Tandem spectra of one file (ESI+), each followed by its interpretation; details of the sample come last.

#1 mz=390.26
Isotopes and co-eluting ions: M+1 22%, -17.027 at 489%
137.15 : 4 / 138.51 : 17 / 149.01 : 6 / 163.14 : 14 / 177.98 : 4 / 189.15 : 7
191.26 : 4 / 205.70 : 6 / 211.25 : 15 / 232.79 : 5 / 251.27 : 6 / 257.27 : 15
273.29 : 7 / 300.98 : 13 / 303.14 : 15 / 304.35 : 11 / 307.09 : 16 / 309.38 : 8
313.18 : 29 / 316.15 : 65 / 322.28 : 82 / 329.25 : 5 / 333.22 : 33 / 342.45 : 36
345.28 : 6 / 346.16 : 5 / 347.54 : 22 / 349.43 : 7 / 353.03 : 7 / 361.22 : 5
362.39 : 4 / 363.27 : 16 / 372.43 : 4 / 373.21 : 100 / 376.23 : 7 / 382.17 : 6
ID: The ion is C23H36NO4+. Another ion of the same compound would help confirm this. RT 83.1 min. Energy setting: 35.

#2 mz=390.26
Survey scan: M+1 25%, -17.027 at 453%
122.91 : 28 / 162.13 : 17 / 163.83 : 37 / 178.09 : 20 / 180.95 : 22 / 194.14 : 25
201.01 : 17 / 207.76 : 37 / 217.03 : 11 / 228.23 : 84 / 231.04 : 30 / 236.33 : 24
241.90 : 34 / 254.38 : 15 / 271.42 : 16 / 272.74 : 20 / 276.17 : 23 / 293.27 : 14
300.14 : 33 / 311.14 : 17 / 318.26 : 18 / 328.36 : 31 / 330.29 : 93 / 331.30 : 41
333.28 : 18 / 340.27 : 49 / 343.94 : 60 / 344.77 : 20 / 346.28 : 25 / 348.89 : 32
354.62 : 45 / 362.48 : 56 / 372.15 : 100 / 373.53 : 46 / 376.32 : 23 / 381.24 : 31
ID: The ion is C23H36NO4+. Another ion of the same compound would help confirm this. RT 83.5 min. Energy setting: 35.

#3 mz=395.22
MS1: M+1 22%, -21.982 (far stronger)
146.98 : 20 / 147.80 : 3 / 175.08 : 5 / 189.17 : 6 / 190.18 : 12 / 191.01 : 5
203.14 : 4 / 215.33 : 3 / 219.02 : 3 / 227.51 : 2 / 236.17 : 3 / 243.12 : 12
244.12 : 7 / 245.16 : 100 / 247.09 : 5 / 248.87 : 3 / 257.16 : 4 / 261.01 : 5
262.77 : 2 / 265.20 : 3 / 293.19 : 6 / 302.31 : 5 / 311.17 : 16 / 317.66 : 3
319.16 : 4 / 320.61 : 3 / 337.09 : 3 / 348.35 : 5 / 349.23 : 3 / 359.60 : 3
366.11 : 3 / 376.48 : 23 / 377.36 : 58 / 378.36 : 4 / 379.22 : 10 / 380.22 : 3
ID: The ion is C23H32NaO4+. Another ion of the same compound would help confirm this. RT 83.0 min. Energy setting: 35.

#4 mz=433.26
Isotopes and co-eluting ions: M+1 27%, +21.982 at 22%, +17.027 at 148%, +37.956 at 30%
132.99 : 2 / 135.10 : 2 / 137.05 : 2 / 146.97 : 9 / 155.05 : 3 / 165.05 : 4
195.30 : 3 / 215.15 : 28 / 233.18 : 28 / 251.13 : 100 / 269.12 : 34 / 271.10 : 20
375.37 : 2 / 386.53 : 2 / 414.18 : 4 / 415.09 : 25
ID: Best ion formula, uncertain: C25H37O6+. This scan alone may not settle the call. RT 83.8 min. Energy setting: 35.

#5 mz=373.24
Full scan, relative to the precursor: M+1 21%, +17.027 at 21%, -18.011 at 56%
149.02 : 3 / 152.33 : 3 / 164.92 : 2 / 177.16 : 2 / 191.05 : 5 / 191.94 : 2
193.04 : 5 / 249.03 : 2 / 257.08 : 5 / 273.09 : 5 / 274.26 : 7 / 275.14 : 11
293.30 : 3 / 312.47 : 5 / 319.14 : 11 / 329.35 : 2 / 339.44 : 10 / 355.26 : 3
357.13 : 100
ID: The ion is C23H33O4+. This scan alone may not settle the call. RT 83.3 min. Energy setting: 35.

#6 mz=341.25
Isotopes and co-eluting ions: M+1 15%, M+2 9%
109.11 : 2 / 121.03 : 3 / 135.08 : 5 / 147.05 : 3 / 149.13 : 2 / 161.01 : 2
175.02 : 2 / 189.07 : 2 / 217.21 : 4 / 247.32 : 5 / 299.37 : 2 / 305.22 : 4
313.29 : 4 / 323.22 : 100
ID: Best ion formula, uncertain: C23H33O2+. The call may need more than this one scan. RT 83.8 min. Energy setting: 35.

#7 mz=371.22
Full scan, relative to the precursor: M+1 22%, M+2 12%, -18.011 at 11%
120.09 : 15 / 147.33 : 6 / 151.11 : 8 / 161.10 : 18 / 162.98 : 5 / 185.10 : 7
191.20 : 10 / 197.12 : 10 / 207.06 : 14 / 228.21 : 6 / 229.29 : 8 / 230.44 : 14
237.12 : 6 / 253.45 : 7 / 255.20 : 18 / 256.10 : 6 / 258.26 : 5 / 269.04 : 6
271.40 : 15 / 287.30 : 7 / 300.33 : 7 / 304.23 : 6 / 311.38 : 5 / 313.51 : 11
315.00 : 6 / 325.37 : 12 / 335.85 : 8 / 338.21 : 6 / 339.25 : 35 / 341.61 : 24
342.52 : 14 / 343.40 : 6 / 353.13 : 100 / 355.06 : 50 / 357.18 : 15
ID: Best ion formula, uncertain: C23H31O4+. The call may need more than this one scan. RT 83.0 min. Energy setting: 35.

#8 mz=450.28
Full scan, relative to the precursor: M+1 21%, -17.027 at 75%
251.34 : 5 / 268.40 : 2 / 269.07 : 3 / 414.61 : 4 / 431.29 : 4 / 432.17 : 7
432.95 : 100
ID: Best ion formula, uncertain: C25H40NO6+. Another ion of the same compound would help confirm this. RT 83.8 min. Energy setting: 35.

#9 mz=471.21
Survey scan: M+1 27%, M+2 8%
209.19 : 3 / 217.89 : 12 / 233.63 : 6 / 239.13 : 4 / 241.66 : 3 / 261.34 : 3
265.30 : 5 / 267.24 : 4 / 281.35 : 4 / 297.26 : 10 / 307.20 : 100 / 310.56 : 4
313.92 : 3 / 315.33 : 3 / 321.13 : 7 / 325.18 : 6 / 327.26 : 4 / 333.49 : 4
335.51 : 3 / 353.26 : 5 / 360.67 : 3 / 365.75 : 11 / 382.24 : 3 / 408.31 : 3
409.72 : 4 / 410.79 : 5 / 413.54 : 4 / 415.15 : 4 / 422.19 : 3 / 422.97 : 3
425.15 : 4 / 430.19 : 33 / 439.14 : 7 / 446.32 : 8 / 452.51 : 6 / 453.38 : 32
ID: Best ion formula, uncertain: C25H36KO6+. Another ion of the same compound would help confirm this. RT 83.8 min. Energy setting: 35.

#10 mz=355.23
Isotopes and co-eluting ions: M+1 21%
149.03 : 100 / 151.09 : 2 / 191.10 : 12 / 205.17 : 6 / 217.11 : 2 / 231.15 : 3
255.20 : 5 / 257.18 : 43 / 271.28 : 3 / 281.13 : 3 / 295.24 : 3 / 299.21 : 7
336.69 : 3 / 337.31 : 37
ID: The ion is C23H31O3+. This scan alone may not settle the call. RT 83.4 min. Energy setting: 35.

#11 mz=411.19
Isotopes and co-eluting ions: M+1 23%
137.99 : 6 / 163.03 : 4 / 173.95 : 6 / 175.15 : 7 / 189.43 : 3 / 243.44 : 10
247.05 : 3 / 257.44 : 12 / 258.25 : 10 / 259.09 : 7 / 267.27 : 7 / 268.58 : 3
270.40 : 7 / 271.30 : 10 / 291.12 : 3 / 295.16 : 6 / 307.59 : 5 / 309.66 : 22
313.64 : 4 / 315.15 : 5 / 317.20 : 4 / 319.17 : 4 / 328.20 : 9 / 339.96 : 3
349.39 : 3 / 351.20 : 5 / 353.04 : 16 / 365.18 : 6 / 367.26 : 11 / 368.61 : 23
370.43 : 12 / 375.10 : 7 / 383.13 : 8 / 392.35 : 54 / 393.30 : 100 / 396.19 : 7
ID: The ion is C23H32KO4+. Another ion of the same compound would help confirm this. RT 83.1 min. Energy setting: 35.

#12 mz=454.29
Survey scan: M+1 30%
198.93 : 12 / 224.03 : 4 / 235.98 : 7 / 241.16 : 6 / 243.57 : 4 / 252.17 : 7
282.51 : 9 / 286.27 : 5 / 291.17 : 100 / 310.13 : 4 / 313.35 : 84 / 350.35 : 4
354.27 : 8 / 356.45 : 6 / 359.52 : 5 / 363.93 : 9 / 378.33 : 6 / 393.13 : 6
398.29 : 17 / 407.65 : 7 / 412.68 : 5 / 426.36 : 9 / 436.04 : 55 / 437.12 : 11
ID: Best ion formula, uncertain: C21H45NO7P+. This scan alone may not settle the call. RT 83.5 min. Energy setting: 35.

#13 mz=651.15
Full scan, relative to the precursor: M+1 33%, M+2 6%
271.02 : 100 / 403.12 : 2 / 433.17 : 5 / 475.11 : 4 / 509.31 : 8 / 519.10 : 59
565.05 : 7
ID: Best ion formula, uncertain: C29H31O17+. The call may need more than this one scan. RT 83.7 min. Energy setting: 35.

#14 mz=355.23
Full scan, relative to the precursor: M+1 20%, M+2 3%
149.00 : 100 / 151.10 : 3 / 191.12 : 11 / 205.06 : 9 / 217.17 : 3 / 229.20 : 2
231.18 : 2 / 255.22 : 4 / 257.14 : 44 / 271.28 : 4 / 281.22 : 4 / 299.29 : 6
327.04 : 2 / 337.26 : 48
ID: The ion is C23H31O3+. This scan alone may not settle the call. RT 82.9 min. Energy setting: 35.

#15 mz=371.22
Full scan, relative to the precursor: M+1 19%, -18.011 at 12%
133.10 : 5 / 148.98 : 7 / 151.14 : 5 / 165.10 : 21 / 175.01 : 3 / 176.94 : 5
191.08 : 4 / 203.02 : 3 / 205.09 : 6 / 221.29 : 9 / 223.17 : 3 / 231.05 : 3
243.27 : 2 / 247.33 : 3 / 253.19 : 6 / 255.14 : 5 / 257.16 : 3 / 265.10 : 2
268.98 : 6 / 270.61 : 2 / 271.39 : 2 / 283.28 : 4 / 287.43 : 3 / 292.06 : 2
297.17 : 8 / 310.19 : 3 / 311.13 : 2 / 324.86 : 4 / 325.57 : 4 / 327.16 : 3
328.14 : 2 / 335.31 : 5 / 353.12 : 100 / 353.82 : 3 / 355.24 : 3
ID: The ion is C23H31O4+. This scan alone may not settle the call. RT 84.1 min. Energy setting: 35.

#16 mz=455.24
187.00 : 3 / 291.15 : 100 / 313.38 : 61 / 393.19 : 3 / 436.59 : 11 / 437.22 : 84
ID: Best ion formula, uncertain: C25H36NaO6+. Another ion of the same compound would help confirm this. The spectrum may be mixed. RT 83.8 min. Energy setting: 35.

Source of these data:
Listed for the study as a whole: Petroselinum crispum, blank sample
Acquired on: LTQ-FT (Thermo Fisher Scientific)
Sample metadata: organism: Petroselinum crispum; tissue: shoot; cultivar: Paramount; treatment: greenhouse grown, 15N labeled
Project: LC-MS analysis of parsley
